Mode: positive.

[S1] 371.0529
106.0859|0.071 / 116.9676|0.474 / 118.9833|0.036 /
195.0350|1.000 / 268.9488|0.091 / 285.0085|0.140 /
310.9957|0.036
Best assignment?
Reads as metal adduct ion. Estimated probability 0.78. Observed at 18.8 min.

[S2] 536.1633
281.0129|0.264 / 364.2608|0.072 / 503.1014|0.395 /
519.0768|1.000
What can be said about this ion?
Reads as siloxane background ion. This scan alone may not settle the call. Estimated probability 0.93. Observed at 18.1 min.

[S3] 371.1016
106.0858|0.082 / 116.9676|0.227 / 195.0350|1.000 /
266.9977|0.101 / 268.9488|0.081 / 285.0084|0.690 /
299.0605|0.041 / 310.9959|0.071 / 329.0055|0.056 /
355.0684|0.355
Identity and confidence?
Reads as siloxane background ion. Estimated probability 0.95. Observed at 17.5 min.

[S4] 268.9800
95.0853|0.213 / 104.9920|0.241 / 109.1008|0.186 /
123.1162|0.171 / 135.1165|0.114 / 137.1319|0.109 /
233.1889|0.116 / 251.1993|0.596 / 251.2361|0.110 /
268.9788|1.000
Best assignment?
Not annotated. Observed at 18.2 min.

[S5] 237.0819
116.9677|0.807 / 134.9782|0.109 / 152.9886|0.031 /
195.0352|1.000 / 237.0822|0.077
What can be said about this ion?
Probably not a sample metabolite as such: calcium adduct ion, CaC8H21O3S+. Estimated probability 0.93. Observed at 17.9 min.

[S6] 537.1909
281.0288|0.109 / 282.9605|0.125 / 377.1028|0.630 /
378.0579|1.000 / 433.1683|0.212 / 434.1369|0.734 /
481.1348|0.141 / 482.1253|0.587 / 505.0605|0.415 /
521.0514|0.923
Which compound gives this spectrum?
Reads as siloxane background ion. This scan alone may not settle the call. Estimated probability 0.86. Observed at 18.8 min.

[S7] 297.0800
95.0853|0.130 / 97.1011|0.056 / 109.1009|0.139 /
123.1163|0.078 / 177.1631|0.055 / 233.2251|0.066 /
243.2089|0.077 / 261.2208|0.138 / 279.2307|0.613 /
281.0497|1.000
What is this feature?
Reads as siloxane background ion. This scan alone may not settle the call. Estimated probability 0.91. Observed at 17.6 min.

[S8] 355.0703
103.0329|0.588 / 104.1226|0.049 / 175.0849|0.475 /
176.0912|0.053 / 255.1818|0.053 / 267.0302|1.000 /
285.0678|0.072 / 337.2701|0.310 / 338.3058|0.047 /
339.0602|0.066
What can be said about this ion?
Reads as siloxane background ion. This scan alone may not settle the call. Estimated probability 0.93. Observed at 17.5 min.

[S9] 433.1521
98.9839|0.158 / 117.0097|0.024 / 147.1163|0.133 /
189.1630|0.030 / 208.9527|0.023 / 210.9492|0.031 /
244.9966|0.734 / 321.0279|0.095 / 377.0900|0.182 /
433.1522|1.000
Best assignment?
Mass differences fit C4H8 to 377.0900. Fragments with one fitting formula: 147.1163 C11H15+. Observed at 18.6 min.

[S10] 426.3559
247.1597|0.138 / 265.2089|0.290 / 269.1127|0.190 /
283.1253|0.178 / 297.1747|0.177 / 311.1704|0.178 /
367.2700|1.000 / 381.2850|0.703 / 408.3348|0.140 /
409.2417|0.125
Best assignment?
Tentative composition C25H48NO4+. This scan alone may not settle the call. Observed at 18.2 min.

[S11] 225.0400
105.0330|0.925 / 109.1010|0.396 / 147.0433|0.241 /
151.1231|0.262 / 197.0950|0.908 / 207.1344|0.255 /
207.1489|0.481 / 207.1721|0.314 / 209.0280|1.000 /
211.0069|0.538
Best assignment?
No annotation. Observed at 17.8 min.

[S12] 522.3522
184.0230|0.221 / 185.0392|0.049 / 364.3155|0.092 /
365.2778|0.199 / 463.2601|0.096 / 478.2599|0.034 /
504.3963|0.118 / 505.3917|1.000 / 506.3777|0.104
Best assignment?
The ion is C26H53NO7P+. This scan alone may not settle the call. Some main peaks are unassigned, so the spectrum may be mixed. Observed at 18.0 min.

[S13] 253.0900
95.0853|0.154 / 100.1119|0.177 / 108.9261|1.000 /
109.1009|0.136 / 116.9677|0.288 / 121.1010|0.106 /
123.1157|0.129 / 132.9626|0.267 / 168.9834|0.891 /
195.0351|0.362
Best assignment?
Fragments with one fitting formula: 123.1157 C9H15+, 121.1010 C9H13+, 109.1009 C8H13+, 95.0853 C7H11+. Observed at 18.4 min.

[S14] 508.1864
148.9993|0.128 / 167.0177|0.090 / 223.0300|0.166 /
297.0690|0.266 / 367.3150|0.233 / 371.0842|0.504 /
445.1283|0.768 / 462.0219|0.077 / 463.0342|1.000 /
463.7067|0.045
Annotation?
Reads as siloxane background ion. This scan alone may not settle the call. Estimated probability 0.93. Observed at 17.4 min.

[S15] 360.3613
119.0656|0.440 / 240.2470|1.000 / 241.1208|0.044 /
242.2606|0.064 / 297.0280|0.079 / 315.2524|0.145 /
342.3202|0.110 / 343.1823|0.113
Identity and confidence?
The ion is C25H46N+. This scan alone may not settle the call. Some main peaks are unassigned, so the spectrum may be mixed. Observed at 18.1 min.

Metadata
Species: Mus musculus
Mass spectrometer: LTQ Orbitrap Velos
Study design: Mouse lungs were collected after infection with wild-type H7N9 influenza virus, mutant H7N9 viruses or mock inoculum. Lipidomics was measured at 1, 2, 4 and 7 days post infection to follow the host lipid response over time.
Time: 1 days
Method: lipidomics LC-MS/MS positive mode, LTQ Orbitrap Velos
Material: lung
Data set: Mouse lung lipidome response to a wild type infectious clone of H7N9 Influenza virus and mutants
Keywords: omics, lipidomics, H7N9
Repository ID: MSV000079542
